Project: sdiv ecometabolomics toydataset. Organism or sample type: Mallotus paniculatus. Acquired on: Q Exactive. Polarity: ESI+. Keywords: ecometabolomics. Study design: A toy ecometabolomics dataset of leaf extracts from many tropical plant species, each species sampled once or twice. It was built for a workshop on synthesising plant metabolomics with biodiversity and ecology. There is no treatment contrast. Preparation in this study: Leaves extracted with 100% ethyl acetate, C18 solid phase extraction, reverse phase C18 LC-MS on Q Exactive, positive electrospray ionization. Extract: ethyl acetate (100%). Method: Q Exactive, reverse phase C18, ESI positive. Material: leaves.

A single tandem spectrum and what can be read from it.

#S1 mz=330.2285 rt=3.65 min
trace: 191.107
minor: 67.055 [C5H7+] 79.055 [C6H7+] 81.071 [C6H9+] 83.050 [C5H7O+] 91.055 [C7H7+] 93.071 [C7H9+] 95.086 [C7H11+] 105.070 [C8H9+] 107.086 [C8H11+] 109.065 [C7H9O+] 113.060 [C6H9O2+] 119.086 [C9H11+] 121.102 [C9H13+] 131.086 [C10H11+ (C7H21NO5 lost)] 135.080 [C9H11O+ (C8H21NO4 lost)] 147.081 [C10H11O+ (C7H21NO4 lost)] 189.128 191.144 193.123 207.139 209.118 237.909 278.188 [C17H26O3+•] 330.226 [C17H32NO5+ (precursor)]
major: 95.050 [C6H7O+] 98.985 123.081 [C8H11O+] 137.096 [C9H13O+ (C8H19NO4 lost)] 149.097 [C10H13O+ (C7H19NO4 lost)] 151.076 [C9H11O2+ (C8H21NO3 lost)] 165.092 [C10H13O2+ (C7H19NO3 lost)] 167.107 [C10H15O2+ (C7H17NO3 lost)]
dominant: 71.050 [C4H7O+] 219.138 [C14H19O2+ (C3H13NO3 lost)] 237.149 [C14H21O3+ (C3H11NO2 lost)]
Identity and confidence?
Tentative composition C17H32NO5+. Confidence 0.59.
